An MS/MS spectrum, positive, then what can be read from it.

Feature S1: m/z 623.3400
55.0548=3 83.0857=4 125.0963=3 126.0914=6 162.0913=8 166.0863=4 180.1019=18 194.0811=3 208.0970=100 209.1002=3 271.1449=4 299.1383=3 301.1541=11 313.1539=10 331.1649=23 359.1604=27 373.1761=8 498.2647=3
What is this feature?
Ion formula probably C31H52NaO11+. This ion alone may not settle the call. Some main peaks are unassigned, so the spectrum may be mixed. RT 3.9 min.

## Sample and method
Sample origin: Homo sapiens
MS platform: Q Exactive
Method: C18 positive ESI, Q Exactive
Extract: ethanol-water (9:1)
Clinical group: healthy
Material: feces
Data set: Amerindians UrbanizationGradient
Keywords: feces, urine, skin, urban
